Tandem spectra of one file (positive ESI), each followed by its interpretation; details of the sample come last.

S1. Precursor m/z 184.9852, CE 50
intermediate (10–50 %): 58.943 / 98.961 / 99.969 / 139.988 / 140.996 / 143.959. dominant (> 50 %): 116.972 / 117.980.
Reads as inorganic or metal-containing ion. Confidence 0.80. tR 12.7 min.

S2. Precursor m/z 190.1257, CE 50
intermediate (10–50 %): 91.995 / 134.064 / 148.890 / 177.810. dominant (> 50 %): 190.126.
Composition C9H20NOS+; not identified further. A better scan would help confirm this. tR 12.7 min.

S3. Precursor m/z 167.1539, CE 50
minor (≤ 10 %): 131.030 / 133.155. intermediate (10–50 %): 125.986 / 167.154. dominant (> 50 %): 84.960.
Reads as inorganic or metal-containing ion. A better scan would help confirm this. Confidence 0.78. The spectrum may be mixed. tR 12.7 min.

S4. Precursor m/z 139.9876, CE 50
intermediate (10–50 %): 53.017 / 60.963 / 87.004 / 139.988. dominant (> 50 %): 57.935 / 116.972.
Reads as inorganic or metal-containing ion. Confidence 0.65. tR 12.7 min.

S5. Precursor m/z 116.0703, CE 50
intermediate (10–50 %): 72.081 [C4H10N+ (loss of CO2)] / 78.077 / 98.096 / 116.070 [C5H10NO2+ (precursor)]. dominant (> 50 %): 70.065 [C4H8N+ (loss of CH2O2)].
Likely formula C5H9NO2 ([M+H]+, ion C5H10NO2+). Confidence 0.75. The spectrum may be mixed. tR 12.7 min.

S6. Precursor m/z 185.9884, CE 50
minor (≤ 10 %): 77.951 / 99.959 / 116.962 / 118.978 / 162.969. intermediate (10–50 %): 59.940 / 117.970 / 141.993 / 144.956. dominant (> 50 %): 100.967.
Reads as inorganic or metal-containing ion. Confidence 0.80. The spectrum may be mixed. tR 12.7 min.

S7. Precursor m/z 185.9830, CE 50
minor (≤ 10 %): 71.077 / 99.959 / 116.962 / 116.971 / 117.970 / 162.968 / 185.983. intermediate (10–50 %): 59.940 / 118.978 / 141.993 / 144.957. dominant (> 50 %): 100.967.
Reads as inorganic or metal-containing ion. Confidence 0.80. tR 12.7 min.

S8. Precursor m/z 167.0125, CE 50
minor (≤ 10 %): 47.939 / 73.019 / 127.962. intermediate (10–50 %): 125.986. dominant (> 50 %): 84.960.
Reads as inorganic or metal-containing ion. Confidence 0.65. tR 12.7 min.

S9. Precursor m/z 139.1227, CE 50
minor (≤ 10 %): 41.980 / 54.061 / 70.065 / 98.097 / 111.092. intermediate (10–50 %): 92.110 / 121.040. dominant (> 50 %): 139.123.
Composition C8H15N2+; not identified further. A better scan would help confirm this. tR 12.7 min.

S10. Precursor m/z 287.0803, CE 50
intermediate (10–50 %): 100.992 / 155.907. dominant (> 50 %): 177.068 [C7H14O3P+] / 180.081.
Tentatively CCC1(COP(C)(=O)OC)COP(C)(=O)OC1 (C9H20O6P2, [M+H]+). A better scan would help confirm this. Confidence 0.66. tR 12.7 min.
Ranked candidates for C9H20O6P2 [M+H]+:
CCC1(COP(C)(=O)OC)COP(C)(=O)OC1: 0.66
something else: 0.34

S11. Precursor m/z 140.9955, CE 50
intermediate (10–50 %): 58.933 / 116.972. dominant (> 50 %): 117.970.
Reads as inorganic or metal-containing ion. A better scan would help confirm this. Confidence 0.78. tR 12.7 min.

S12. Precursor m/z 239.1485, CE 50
intermediate (10–50 %): 84.966 / 85.960 / 133.086 [C6H13O3+]. dominant (> 50 %): 89.060 [C4H9O2+].
Likely formula C10H22O6 ([M+H]+, ion C10H23O6+). Confidence 0.89. tR 12.7 min.
Ranked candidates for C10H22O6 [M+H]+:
pentaethylene glycol, OCCOCCOCCOCCOCCO: 0.37
something else: 0.63

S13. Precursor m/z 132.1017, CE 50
minor (≤ 10 %): 58.897 / 132.102 [C6H14NO2+ (precursor)]. intermediate (10–50 %): 44.050 [C2H6N+ (loss of C4H8O2)] / 69.070 [C5H9+ (loss of CH5NO2)]. dominant (> 50 %): 86.096 [C5H12N+ (loss of CH2O2)].
[M+H]+ of C6H13NO2; probably Leucine, CC(C)CC(N)C(=O)O or a near isomer. Likely class: Carboxylic acids and derivatives. Confidence 0.82. tR 12.7 min.
Ranked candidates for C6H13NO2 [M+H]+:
Leucine, CC(C)CC(N)C(=O)O: 0.82
something else: 0.18

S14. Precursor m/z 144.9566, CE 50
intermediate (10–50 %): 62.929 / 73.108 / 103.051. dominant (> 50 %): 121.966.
Reads as inorganic or metal-containing ion. Confidence 0.80. tR 12.8 min.

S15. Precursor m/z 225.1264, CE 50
intermediate (10–50 %): 94.898 / 120.160 / 157.115 / 225.127 [C8H21N2O3S+ (precursor)]. dominant (> 50 %): 58.065 [C3H8N+] / 168.069 [C5H14NO3S+ (loss of C3H7N)].
Composition C8H21N2O3S+; not identified further. A better scan would help confirm this. Confidence 0.97. tR 12.8 min.

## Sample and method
Instrument: Thermo Orbitrap Exploris 240
Sample: run type: blank
Dataset: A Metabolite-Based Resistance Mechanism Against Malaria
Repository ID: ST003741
